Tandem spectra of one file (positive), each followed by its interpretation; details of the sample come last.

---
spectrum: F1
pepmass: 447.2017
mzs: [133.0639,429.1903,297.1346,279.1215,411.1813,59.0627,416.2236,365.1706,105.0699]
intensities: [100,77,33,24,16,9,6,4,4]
label: ["C9H9O+","C24H29O7+ (loss of H2O)","C15H21O6+","C15H19O5+","C24H27O6+ (loss of 2 H2O)",null,null,null,"C8H9+"]
Result: C24H31O8+; most likely C24H30O8 as [M+H]+. No structure assigned. Retention time: 0.6 min.

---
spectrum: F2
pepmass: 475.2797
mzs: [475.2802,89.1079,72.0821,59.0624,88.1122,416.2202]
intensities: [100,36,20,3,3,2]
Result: Fragments with one fitting formula: 89.1079 C4H13N2+, 88.1122 C5H14N+. Retention time: 0.6 min.

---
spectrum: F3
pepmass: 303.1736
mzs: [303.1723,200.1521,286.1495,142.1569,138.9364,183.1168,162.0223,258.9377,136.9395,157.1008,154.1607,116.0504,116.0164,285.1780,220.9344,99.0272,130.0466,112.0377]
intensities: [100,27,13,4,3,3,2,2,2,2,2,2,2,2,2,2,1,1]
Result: Fragments with one fitting formula: 157.1008 C12H13+. Retention time: 0.6 min.

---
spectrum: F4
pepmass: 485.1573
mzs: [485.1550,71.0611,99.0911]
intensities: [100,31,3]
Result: Composition C24H30KO8+; not identified further. This ion alone may not settle the call. Retention time: 0.6 min.

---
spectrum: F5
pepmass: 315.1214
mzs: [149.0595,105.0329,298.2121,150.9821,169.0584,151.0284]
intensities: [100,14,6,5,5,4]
label: ["C9H9O2+","C7H5O+",null,null,null,null]
Result: [M+H]+ of C18H18O5; best candidate, uncertain: Diethylene glycol dibenzoate, O=C(OCCOCCOC(=O)c1ccccc1)c1ccccc1. A better scan would help confirm this. Retention time: 0.6 min.
Chance of each structure for C18H18O5 [M+H]+: 0.51 Diethylene glycol dibenzoate, O=C(OCCOCCOC(=O)c1ccccc1)c1ccccc1 | 0.49 other

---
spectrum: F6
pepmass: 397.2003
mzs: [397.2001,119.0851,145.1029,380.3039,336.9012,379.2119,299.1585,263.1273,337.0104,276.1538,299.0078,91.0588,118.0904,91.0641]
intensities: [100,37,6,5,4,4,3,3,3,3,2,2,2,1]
label: ["C24H29O5+ precursor","C9H11+",null,null,null,null,null,"C15H19O4+",null,null,null,null,null,null]
Result: Tentative composition C24H29O5+. Retention time: 0.6 min.

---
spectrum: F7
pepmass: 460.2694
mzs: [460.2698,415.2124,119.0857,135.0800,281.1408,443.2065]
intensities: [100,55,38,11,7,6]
label: ["C26H38NO6+ precursor","C24H31O6+ (loss of C2H7N)","C9H11+","C9H11O+","C18H19NO2+•",null]
Result: Tentative composition C26H38NO6+. Retention time: 0.6 min.

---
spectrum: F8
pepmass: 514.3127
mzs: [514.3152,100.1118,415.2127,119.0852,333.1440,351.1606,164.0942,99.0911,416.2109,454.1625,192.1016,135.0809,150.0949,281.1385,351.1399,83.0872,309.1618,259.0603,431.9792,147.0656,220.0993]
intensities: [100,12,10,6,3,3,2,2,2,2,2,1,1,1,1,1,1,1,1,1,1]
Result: Fragments with one fitting formula: 135.0809 C9H11O+, 119.0852 C9H11+, 100.1118 C6H14N+, 99.0911 C5H11N2+. Retention time: 0.6 min.

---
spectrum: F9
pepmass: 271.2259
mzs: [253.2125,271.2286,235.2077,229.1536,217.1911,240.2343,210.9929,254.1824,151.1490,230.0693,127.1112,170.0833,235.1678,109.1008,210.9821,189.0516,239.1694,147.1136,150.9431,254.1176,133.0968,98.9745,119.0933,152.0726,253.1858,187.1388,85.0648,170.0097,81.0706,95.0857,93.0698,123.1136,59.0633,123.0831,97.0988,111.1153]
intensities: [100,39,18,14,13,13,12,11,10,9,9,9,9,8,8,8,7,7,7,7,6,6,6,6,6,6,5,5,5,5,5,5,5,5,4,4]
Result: Tentative composition C16H31O3+. Retention time: 0.7 min.

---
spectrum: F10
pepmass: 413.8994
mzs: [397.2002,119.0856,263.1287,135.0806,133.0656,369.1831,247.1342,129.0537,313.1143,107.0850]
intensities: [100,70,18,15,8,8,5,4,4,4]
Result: Fragments with one fitting formula: 135.0806 C9H11O+, 119.0856 C9H11+. Retention time: 0.8 min.

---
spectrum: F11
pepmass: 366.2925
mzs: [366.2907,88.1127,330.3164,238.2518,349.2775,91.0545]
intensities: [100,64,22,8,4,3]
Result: Losses from the precursor: HCl to 330.3164. Fragments with one fitting formula: 91.0545 C7H7+, 88.1127 C5H14N+. Retention time: 0.9 min.

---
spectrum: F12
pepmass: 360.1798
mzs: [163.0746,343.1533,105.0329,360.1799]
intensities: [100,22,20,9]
label: ["C10H11O2+","C20H23O5+ (loss of NH3)","C7H5O+","C20H26NO5+ precursor"]
Result: Tentatively Di(propylene glycol) dibenzoate, CC(COCC(C)OC(=O)c1ccccc1)OC(=O)c1ccccc1 or a related isomer (C20H22O5, [M+NH4]+). Retention time: 0.9 min.
Chance of each structure for C20H22O5 [M+NH4]+: 0.40 Di(propylene glycol) dibenzoate, CC(COCC(C)OC(=O)c1ccccc1)OC(=O)c1ccccc1 | 0.08 3-(3-benzoyloxypropoxy)propyl benzoate, O=C(OCCCOCCCOC(=O)c1ccccc1)c1ccccc1 | 0.04 2-(2-benzoyloxypropoxy)propyl benzoate, CC(COC(=O)c1ccccc1)OCC(C)OC(=O)c1ccccc1 | 0.03 2-(1-benzoyloxypropan-2-yloxy)propyl benzoate, CC(COC(=O)c1ccccc1)OC(C)COC(=O)c1ccccc1 | 0.45 other

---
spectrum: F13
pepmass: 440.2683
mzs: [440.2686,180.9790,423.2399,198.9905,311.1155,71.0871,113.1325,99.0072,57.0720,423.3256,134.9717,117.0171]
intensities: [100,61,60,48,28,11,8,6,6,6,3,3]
label: ["C20H42NO7S+ precursor","C4H5O6S+","C20H39O7S+ (loss of NH3)","C4H7O7S+","C12H23O7S+",null,"C8H17+","C4H3O3+",null,null,null,null]
Result: Likely Docusate, CCCCC(CC)COC(=O)CC(C(=O)OCC(CC)CCCC)S(=O)(=O)O (C20H38O7S, [M+NH4]+). Class: Fatty Acyls. Retention time: 0.9 min.
Chance of each structure for C20H38O7S [M+NH4]+: 0.77 Docusate, CCCCC(CC)COC(=O)CC(C(=O)OCC(CC)CCCC)S(=O)(=O)O | 0.04 1,4-dioctoxy-1,4-dioxobutane-2-sulfonic acid, CCCCCCCCOC(=O)CC(C(=O)OCCCCCCCC)S(=O)(=O)O | 0.19 other

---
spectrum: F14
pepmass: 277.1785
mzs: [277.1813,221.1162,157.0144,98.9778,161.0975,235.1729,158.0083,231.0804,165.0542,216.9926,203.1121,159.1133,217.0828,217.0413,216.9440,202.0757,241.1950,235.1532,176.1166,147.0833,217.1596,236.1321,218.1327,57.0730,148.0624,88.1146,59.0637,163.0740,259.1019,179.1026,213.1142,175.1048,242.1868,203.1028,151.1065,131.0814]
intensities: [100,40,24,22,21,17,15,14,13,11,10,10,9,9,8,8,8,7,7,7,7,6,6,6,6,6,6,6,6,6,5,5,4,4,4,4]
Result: Tentative composition C17H25O3+. A better scan would help confirm this. Retention time: 1.0 min.

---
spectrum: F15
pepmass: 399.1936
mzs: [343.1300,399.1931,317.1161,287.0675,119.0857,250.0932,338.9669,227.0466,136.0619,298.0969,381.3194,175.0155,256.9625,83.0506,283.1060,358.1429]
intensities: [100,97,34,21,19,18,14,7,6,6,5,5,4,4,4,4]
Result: Losses from the precursor: C4H8 to 343.1300. Fragments with one fitting formula: 119.0857 C9H11+. Retention time: 1.0 min.

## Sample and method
Organism: Homo sapiens
Genotype: TM6SF2 knockdown (shRNA)
Strain: HuH-7_Lok
Treatment: BSA-oleate
Material: HuH-7_Lok liver cell line cells
Medium: delipidated serum DMEM
Dose: 200 µM oleate for 24 h
Project: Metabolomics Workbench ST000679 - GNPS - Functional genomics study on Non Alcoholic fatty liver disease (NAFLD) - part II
